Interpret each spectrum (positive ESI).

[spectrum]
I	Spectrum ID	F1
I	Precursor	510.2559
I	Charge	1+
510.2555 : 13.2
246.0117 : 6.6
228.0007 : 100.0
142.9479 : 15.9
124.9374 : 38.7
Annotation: Formula candidates: C23H46NO5P2S+, score 0.15. RT 324 s.

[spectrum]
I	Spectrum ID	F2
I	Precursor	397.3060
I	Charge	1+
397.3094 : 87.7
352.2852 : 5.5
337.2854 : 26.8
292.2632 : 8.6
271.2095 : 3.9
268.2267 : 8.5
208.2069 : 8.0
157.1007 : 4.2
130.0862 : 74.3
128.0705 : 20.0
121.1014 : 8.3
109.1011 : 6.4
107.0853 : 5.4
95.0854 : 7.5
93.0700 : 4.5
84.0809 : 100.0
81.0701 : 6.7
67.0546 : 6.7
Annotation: Neutral losses: C2H4O2 to 337.2854. Formula candidates: C22H41N2O4+, score 0.76. The first would be C22H40N2O4 as [M+H]+. Under C22H41N2O4+: assigned ions: 352.2852 C21H38NO3+, 337.2854 C20H37N2O2+, 292.2632 C19H34NO+, 268.2267 C16H30NO2+, 208.2069 C14H26N+, 157.1007 C12H13+, 130.0862 C6H12NO2+, 128.0705 C6H10NO2+, 121.1014 C9H13+, 109.1011 C8H13+, 107.0853 C8H11+, 95.0854 C7H11+, 93.0700 C7H9+, 84.0809 C5H10N+, 81.0701 C6H9+, 67.0546 C5H7+. RT 267 s.

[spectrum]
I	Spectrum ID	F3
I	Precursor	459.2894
441.3357 : 14.2
338.2512 : 12.8 C20H36NOS+
263.2365 : 27.7 C18H31O+
245.2260 : 13.9 C18H29+
162.0220 : 100.0 C5H8NO3S+
144.0112 : 29.0 C5H6NO2S+
133.1009 : 14.5 C10H13+
121.1014 : 13.0 C9H13+
116.0165 : 60.7 C4H6NOS+
109.1011 : 35.8 C8H13+
107.0853 : 16.9 C8H11+
97.1013 : 18.2 C7H13+
95.0854 : 29.9 C7H11+
93.0698 : 13.5 C7H9+
83.0857 : 26.1 C6H11+
81.0699 : 30.1 C6H9+
69.0704 : 20.0 C5H9+
67.0545 : 18.6 C5H7+
Annotation: Best ion formula, uncertain: C23H43N2O5S+. Confidence 0.54. RT 359 s.
Candidates for C23H42N2O5S [M+H]+, with the chance of each: CCCCCCCCCCCCC=CC(CCC(=O)O)SCC(N)C(=O)NCC(=O)O, p=6% | CCCCCCCCCCCCCC=CC(CC(=O)O)SCC(N)C(=O)NCC(=O)O (in silico), p=3% | other, p=91%

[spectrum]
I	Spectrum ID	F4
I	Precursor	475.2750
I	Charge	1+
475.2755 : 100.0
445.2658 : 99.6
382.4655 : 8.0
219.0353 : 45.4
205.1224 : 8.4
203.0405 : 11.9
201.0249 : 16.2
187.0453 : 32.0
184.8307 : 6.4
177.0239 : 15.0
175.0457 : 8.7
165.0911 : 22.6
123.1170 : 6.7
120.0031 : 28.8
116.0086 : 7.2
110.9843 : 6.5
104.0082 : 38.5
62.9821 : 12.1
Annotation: Small ions: 165.0911 C10H13O2+, 123.1170 C9H15+. RT 379 s.

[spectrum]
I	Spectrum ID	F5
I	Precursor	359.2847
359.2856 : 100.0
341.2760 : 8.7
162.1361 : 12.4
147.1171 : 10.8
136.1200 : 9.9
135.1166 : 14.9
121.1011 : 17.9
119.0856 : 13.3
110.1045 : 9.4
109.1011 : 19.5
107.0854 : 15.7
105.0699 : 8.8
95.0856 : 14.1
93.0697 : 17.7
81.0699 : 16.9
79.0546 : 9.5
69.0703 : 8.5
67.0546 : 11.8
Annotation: Small ions: 147.1171 C11H15+, 135.1166 C10H15+, 121.1011 C9H13+, 119.0856 C9H11+, 109.1011 C8H13+, 107.0854 C8H11+, 105.0699 C8H9+, 95.0856 C7H11+, 93.0697 C7H9+, 81.0699 C6H9+, 79.0546 C6H7+, 69.0703 C5H9+, 67.0546 C5H7+. RT 325 s.

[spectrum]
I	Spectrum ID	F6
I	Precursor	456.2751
456.2751 : 100.0 precursor
388.2439 : 26.3
383.7576 : 5.2
218.0462 : 23.3 C6H13NNaO4S+
155.0098 : 6.0
120.0027 : 13.8 C7H4S+•
86.0781 : 4.0
64.0581 : 4.0
Annotation: C22H43NNaO5S+; most likely C22H43NO5S as [M+Na]+. No structure assigned. Likely class: Carboxylic acids and derivatives. A better scan would help confirm this. Confidence 0.90. RT 409 s.
Candidates for C22H43NO5S [M+Na]+, with the chance of each: CCCCCCCCCCCCCCCC(=O)NC(CSCC(O)CO)C(=O)O, p=22% | other, p=78%

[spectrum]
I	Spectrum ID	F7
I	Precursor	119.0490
119.0494 : 4.7 precursor
117.0699 : 10.0
109.0650 : 5.6
91.0543 : 100.0 C7H7+ loss of CO
Annotation: C8H7O+; most likely C8H8O2 as [M+H-H2O]+. No structure assigned. A better scan would help confirm this. Confidence 0.85. RT 271 s.
Candidates for C8H8O2 [M+H-H2O]+, with the chance of each: 4-Methylbenzoic acid, Cc1ccc(C(=O)O)cc1, p=41% | other, p=59%

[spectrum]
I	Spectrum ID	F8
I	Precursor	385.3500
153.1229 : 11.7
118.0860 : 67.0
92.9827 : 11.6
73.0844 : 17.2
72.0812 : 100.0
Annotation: Best ion formula, uncertain: C23H46NO3+. What was isolated is the M+1 isotope of that ion. Confidence 0.66. RT 518 s.

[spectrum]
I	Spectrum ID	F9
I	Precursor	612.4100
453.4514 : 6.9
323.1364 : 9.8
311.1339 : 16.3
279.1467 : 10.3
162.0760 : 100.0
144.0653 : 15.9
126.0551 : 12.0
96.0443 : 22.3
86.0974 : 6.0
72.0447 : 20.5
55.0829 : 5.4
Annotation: Formula candidates: C33H58NO9+, score 0.69. Under C33H58NO9+: peaks explained: 311.1339 C12H23O9+, 162.0760 C6H12NO4+. RT 262 s.

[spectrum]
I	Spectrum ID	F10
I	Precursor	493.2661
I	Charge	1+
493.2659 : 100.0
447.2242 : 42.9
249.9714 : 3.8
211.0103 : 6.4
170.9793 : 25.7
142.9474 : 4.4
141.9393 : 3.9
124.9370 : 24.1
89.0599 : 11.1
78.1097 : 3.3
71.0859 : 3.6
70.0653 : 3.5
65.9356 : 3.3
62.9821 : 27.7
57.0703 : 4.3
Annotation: Neutral losses: C2H6O to 447.2242. Small ions: 89.0599 C4H9O2+, 71.0859 C5H11+, 70.0653 C4H8N+, 57.0703 C4H9+. Possible markers: 89.0599 (polyethylene glycol unit). RT 497 s.

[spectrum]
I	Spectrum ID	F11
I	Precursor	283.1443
283.1428 : 44.0 precursor
265.2733 : 41.6
265.1337 : 34.8 C17H17N2O+ loss of H2O
264.2692 : 66.1
253.2721 : 65.0
253.1337 : 100.0 C16H17N2O+ loss of CH2O
252.2692 : 69.2
242.1312 : 56.9
223.1228 : 41.1 C15H15N2+ loss of C2H4O2
97.1011 : 32.3 C7H13+
95.0855 : 68.0 C7H11+
83.0856 : 51.4 C6H11+
81.0701 : 65.4 C6H9+
69.0702 : 47.9 C5H9+
67.0547 : 56.5 C5H7+
57.0703 : 32.1 C4H9+
56.0500 : 80.5 C3H6N+
55.0547 : 43.9 C4H7+
Annotation: Best ion formula, uncertain: C17H19N2O2+. Confidence 0.54. RT 358 s.

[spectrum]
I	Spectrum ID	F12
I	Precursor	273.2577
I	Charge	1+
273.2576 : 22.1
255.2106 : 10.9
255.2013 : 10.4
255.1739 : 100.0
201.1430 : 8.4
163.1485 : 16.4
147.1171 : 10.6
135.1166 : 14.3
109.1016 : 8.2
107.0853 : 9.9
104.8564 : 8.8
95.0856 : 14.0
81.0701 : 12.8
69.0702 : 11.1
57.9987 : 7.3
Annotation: Ion formula C20H33+; adduct and structure open. A better scan would help confirm this. RT 404 s.

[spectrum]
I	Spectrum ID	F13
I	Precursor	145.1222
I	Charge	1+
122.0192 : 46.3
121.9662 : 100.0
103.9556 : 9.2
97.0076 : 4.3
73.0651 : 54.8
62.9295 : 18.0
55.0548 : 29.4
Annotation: Ion formula C8H17O2+; adduct and structure open. Some main peaks are unassigned, so the spectrum may be mixed. RT 365 s.

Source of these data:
Source given for the study: environmental samples
Instrument: Q Exactive
Method: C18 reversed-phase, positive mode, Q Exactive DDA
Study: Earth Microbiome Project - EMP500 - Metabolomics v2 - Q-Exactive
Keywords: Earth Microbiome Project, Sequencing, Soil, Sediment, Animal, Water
